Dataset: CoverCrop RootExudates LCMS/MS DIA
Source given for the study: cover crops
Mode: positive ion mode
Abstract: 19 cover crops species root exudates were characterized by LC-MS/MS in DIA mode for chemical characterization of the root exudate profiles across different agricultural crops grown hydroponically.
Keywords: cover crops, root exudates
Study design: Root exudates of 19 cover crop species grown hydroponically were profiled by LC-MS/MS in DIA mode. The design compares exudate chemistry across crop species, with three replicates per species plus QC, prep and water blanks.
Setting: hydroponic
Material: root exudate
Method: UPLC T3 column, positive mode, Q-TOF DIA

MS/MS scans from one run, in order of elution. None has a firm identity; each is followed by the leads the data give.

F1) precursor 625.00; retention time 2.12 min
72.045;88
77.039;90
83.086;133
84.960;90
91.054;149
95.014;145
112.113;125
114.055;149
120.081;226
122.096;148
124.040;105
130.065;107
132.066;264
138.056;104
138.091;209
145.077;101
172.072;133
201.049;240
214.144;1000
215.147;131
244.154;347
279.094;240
Likely inorganic or metal-containing ion. A better scan would help confirm this. Confidence 0.78.

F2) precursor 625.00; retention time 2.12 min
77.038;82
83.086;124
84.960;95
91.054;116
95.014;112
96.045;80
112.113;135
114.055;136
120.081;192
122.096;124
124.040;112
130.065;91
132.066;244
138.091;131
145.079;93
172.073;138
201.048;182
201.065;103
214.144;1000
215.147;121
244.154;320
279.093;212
Likely inorganic or metal-containing ion. A better scan would help confirm this. Confidence 0.78.

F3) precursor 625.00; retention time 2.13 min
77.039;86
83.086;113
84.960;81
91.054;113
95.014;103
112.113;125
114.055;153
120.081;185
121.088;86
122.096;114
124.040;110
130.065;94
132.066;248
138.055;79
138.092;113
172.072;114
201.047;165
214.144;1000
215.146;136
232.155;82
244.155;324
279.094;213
Likely inorganic or metal-containing ion. A better scan would help confirm this. Confidence 0.78.

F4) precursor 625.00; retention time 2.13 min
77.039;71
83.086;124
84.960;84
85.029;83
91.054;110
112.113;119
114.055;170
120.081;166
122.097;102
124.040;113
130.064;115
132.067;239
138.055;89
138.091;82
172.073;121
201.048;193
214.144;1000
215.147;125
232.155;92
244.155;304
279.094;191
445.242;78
Likely inorganic or metal-containing ion. A better scan would help confirm this. Confidence 0.78.

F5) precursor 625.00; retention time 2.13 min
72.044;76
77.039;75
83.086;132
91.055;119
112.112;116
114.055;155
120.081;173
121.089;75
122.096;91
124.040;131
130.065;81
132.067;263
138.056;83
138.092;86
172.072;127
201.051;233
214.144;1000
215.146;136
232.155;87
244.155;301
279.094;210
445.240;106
Likely inorganic or metal-containing ion. A better scan would help confirm this. Confidence 0.78.

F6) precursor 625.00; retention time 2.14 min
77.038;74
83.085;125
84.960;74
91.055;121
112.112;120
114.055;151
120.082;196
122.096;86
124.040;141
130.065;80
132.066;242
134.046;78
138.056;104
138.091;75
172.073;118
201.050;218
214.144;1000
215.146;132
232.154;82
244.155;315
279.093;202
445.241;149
Likely inorganic or metal-containing ion. A better scan would help confirm this. Confidence 0.78.

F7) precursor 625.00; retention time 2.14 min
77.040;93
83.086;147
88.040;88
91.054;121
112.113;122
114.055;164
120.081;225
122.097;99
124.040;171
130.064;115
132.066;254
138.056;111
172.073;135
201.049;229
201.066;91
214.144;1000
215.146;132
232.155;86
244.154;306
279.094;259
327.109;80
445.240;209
Likely inorganic or metal-containing ion. A better scan would help confirm this. Confidence 0.78.

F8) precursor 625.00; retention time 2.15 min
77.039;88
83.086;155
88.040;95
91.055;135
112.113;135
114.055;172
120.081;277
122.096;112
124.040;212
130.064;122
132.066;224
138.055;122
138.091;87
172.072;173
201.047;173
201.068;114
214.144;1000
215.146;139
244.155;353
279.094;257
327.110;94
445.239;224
Likely inorganic or metal-containing ion. A better scan would help confirm this. Confidence 0.78.

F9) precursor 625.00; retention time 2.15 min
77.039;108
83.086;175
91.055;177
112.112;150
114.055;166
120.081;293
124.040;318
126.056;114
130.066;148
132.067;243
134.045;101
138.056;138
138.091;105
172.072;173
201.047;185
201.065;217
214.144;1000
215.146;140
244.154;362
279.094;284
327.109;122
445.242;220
Likely inorganic or metal-containing ion. A better scan would help confirm this. Confidence 0.78.

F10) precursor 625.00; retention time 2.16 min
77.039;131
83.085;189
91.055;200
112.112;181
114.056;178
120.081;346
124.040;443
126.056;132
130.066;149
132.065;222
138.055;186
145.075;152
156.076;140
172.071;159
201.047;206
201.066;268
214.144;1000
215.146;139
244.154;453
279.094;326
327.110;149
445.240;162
Likely inorganic or metal-containing ion. A better scan would help confirm this. Confidence 0.78.

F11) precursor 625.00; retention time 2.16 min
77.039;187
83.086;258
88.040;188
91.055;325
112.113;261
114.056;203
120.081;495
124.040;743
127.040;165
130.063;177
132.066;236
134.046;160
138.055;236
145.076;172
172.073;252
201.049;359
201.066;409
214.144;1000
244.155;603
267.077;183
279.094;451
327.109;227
Likely inorganic or metal-containing ion. A better scan would help confirm this. Confidence 0.78.

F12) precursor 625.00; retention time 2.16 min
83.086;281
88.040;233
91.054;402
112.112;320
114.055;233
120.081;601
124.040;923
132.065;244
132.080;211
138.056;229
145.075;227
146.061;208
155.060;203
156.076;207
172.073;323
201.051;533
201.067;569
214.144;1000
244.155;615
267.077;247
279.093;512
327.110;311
Likely inorganic or metal-containing ion. A better scan would help confirm this. Confidence 0.78.

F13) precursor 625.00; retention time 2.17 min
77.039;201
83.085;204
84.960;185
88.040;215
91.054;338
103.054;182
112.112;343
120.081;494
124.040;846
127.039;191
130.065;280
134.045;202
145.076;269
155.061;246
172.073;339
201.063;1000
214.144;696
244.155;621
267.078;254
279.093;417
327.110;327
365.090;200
Likely inorganic or metal-containing ion. A better scan would help confirm this. Confidence 0.78.

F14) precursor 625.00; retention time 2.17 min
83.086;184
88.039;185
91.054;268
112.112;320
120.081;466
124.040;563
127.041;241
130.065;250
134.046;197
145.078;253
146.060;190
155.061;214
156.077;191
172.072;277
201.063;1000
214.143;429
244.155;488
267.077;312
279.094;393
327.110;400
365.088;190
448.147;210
Likely inorganic or metal-containing ion. A better scan would help confirm this. Confidence 0.78.

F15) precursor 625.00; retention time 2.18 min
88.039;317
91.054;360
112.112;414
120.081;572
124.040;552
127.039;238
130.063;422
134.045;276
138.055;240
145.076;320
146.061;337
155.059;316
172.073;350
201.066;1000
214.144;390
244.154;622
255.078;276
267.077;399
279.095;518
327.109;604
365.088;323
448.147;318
Likely inorganic or metal-containing ion. A better scan would help confirm this. Confidence 0.78.

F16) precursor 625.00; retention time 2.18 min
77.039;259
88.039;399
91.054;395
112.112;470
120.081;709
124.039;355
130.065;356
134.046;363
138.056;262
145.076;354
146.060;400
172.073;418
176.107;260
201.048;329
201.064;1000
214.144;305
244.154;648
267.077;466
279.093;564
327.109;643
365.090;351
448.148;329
Likely inorganic or metal-containing ion. A better scan would help confirm this. Confidence 0.78.

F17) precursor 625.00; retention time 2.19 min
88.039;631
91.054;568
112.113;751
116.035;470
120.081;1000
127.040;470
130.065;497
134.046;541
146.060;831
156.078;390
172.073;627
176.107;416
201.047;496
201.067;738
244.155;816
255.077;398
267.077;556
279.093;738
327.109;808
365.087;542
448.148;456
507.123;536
Likely inorganic or metal-containing ion. A better scan would help confirm this. Confidence 0.78.

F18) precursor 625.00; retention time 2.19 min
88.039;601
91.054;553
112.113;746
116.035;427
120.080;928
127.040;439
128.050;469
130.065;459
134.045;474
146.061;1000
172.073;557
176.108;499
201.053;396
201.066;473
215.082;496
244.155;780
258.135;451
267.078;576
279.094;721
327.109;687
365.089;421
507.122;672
Likely inorganic or metal-containing ion. A better scan would help confirm this. Confidence 0.78.

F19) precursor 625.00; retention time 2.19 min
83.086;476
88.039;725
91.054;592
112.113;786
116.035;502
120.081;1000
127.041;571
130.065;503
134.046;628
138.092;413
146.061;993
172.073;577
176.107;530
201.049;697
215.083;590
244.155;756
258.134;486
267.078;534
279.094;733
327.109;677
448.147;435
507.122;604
Likely inorganic or metal-containing ion. A better scan would help confirm this. Confidence 0.78.

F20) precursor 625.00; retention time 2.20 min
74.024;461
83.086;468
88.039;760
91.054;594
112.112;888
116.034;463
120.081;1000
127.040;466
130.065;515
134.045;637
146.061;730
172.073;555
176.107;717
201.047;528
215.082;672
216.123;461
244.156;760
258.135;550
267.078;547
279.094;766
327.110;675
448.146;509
Likely inorganic or metal-containing ion. A better scan would help confirm this. Confidence 0.78.

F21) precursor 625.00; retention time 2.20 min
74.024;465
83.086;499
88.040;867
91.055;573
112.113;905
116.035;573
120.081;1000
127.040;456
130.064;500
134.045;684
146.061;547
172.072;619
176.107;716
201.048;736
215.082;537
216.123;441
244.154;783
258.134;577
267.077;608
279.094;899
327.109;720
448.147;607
Likely inorganic or metal-containing ion. A better scan would help confirm this. Confidence 0.78.

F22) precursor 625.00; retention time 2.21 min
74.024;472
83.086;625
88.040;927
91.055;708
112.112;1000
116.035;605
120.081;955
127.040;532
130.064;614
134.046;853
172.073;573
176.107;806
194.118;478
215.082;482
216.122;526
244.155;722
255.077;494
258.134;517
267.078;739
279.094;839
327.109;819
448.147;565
Likely inorganic or metal-containing ion. A better scan would help confirm this. Confidence 0.78.
